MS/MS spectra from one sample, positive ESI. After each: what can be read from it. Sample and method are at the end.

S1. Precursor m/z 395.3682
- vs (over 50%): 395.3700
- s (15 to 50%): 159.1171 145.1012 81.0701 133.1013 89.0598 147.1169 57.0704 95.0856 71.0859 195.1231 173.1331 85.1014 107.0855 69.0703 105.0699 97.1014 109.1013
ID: Ion C29H47+, likely [M+H-2H2O]+ of C29H50O2; structure open. Likely class: Steroids and steroid derivatives. Observed at 6.5 min.
Peaks:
- 57.0704 C4H9+
- 69.0703 C5H9+
- 71.0859 C5H11+
- 81.0701 C6H9+
- 85.1014 C6H13+
- 95.0856 C7H11+
- 97.1014 C7H13+
- 105.0699 C8H9+
- 107.0855 C8H11+
- 109.1013 C8H13+
- 133.1013 C10H13+
- 145.1012 C11H13+
- 147.1169 C11H15+
- 159.1171 C12H15+
- 173.1331 C13H17+
- 395.3700 C29H47+ (precursor)

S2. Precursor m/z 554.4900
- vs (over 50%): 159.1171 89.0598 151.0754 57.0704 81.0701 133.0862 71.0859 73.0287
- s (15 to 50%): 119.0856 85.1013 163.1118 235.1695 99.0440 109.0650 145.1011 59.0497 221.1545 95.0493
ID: Low-mass fragments fit 159.1171 C12H15+, 145.1011 C11H13+, 119.0856 C9H11+, 89.0598 C4H9O2+, 85.1013 C6H13+, 81.0701 C6H9+, 73.0287 C3H5O2+, 71.0859 C5H11+, 59.0497 C3H7O+, 57.0704 C4H9+. Possible markers: 89.0598 (polyethylene glycol unit). Observed at 6.6 min.

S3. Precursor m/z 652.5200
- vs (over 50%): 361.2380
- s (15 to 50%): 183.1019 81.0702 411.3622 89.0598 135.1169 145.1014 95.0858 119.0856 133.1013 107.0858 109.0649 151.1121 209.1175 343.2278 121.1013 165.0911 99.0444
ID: Low-mass fragments fit 145.1014 C11H13+, 135.1169 C10H15+, 133.1013 C10H13+, 119.0856 C9H11+, 107.0858 C8H11+, 99.0444 C5H7O2+, 95.0858 C7H11+, 89.0598 C4H9O2+, 81.0702 C6H9+. Possible markers: 89.0598 (polyethylene glycol unit). Observed at 6.4 min.

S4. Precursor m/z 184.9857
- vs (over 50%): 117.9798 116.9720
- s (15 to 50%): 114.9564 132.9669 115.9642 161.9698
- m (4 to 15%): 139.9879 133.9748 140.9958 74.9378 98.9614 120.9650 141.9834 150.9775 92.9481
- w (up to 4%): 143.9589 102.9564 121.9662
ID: Reads as inorganic or metal-containing ion. Observed at 6.4 min.

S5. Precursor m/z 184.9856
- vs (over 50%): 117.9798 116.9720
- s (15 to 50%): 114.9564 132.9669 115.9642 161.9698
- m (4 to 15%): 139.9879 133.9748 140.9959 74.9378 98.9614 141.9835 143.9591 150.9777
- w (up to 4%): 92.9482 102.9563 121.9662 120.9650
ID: Reads as inorganic or metal-containing ion. Observed at 6.6 min.

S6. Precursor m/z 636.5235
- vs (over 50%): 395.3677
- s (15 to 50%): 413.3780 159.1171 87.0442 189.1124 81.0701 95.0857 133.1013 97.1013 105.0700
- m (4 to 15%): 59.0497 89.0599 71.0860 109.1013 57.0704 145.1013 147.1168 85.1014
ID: Best ion formula, uncertain: C38H70NO6+. Observed at 6.5 min.
Peaks:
- 57.0704 C4H9+
- 59.0497 C3H7O+
- 71.0860 C5H11+
- 81.0701 C6H9+
- 85.1014 C6H13+
- 87.0442 C4H7O2+
- 95.0857 C7H11+
- 97.1013 C7H13+
- 105.0700 C8H9+
- 109.1013 C8H13+
- 133.1013 C10H13+
- 145.1013 C11H13+
- 147.1168 C11H15+
- 159.1171 C12H15+
- 189.1124 C9H17O4+
- 413.3780 C29H49O+

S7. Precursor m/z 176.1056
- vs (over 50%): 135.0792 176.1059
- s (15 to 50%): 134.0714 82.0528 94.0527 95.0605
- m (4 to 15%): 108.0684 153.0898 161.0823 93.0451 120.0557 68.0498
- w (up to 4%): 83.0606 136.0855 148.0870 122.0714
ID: Low-mass fragments fit 68.0498 C4H6N+. Observed at 6.5 min.

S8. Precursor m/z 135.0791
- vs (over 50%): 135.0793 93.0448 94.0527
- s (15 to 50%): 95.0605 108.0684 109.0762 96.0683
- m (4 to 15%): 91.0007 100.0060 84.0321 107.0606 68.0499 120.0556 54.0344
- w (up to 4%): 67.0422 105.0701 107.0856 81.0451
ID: Precursor loses HCN to 108.0684. Low-mass fragments fit 107.0606 C6H7N2+, 95.0605 C5H7N2+, 93.0448 C5H5N2+, 68.0499 C4H6N+. Observed at 6.6 min.

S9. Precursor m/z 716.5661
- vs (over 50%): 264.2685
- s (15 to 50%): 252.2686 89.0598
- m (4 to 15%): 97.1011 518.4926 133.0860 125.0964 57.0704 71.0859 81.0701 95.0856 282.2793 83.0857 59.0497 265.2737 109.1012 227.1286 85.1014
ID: Tentatively the lipid HexCer 34:1;O3 (C40H77NO9, [M+H]+). Observed at 6.5 min.
Peaks:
- 57.0704 C4H9+
- 59.0497 C3H7O+
- 71.0859 C5H11+
- 81.0701 C6H9+
- 83.0857 C6H11+
- 85.1014 C6H13+
- 95.0856 C7H11+
- 97.1011 C7H13+
- 109.1012 C8H13+
- 125.0964 C8H13O+
- 227.1286 C12H19O4+
- 252.2686 C17H34N+
- 264.2685 C18H34N+
- 282.2793 C18H36NO+
- 518.4926 C34H64NO2+ loss of C6H14O7

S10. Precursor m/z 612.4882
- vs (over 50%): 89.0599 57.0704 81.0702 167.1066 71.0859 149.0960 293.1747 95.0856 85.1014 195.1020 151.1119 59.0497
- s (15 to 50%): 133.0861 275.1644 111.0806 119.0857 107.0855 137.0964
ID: Low-mass fragments fit 119.0857 C9H11+, 107.0855 C8H11+, 95.0856 C7H11+, 89.0599 C4H9O2+, 85.1014 C6H13+, 81.0702 C6H9+, 71.0859 C5H11+, 59.0497 C3H7O+, 57.0704 C4H9+. Possible markers: 89.0599 (polyethylene glycol unit). Observed at 6.6 min.

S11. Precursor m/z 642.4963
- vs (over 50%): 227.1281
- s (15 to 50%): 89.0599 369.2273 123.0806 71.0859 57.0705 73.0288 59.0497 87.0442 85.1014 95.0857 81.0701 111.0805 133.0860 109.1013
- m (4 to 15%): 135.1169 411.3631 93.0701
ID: Low-mass fragments fit 135.1169 C10H15+, 109.1013 C8H13+, 95.0857 C7H11+, 93.0701 C7H9+, 89.0599 C4H9O2+, 87.0442 C4H7O2+, 85.1014 C6H13+, 81.0701 C6H9+, 73.0288 C3H5O2+, 71.0859 C5H11+, 59.0497 C3H7O+, 57.0705 C4H9+. Possible markers: 89.0599 (polyethylene glycol unit). Ranked ion formulas (unconfirmed): C36H68NO8+ (96% of fragment height). Observed at 6.6 min.

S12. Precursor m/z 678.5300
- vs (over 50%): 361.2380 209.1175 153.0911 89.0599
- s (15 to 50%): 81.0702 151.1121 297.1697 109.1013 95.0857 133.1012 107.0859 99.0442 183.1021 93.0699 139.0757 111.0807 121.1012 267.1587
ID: Ion C40H72NO7+, likely [M+NH4]+ of C40H68O7; structure open. Observed at 6.5 min.
Peaks:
- 81.0702 C6H9+
- 93.0699 C7H9+
- 95.0857 C7H11+
- 99.0442 C5H7O2+
- 107.0859 C8H11+
- 109.1013 C8H13+
- 111.0807 C7H11O+
- 133.1012 C10H13+
- 139.0757 C8H11O2+
- 151.1121 C10H15O+
- 153.0911 C9H13O2+
- 183.1021 C10H15O3+
- 209.1175 C12H17O3+
- 267.1587 C15H23O4+
- 297.1697 C16H25O5+
- 361.2380 C22H33O4+

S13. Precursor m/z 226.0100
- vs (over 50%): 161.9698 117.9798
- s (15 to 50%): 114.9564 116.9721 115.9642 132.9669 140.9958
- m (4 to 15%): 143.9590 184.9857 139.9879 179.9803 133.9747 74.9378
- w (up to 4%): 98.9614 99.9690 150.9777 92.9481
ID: Reads as inorganic or metal-containing ion. Observed at 6.5 min.

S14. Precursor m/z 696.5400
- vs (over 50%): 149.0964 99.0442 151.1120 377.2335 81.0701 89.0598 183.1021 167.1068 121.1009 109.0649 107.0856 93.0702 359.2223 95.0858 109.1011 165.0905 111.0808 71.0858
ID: Best ion formula, uncertain: C40H74NO8+. Another ion of the same compound would help confirm this. Observed at 6.5 min.
Peaks:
- 71.0858 C5H11+
- 81.0701 C6H9+
- 93.0702 C7H9+
- 95.0858 C7H11+
- 99.0442 C5H7O2+
- 107.0856 C8H11+
- 109.0649 C7H9O+
- 109.1011 C8H13+
- 111.0808 C7H11O+
- 149.0964 C10H13O+
- 151.1120 C10H15O+
- 165.0905 C10H13O2+
- 167.1068 C10H15O2+
- 183.1021 C10H15O3+
- 359.2223 C22H31O4+
- 377.2335 C22H33O5+

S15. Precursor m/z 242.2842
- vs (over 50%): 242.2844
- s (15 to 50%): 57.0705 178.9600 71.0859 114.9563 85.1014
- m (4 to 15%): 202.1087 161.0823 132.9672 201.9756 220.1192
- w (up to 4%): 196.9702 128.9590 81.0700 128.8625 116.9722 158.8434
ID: Composition C16H36N+; not identified further. Observed at 6.5 min.

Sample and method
Organism: Homo sapiens
Acquired on: Q Exactive
Study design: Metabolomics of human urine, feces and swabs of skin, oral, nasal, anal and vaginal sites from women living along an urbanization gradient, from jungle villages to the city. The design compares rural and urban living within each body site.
Sample metadata: material: oral cavity; method: C18 positive ESI, Q Exactive; clinical group: healthy; extract: ethanol-water (9:1)
Project: Amerindians UrbanizationGradient
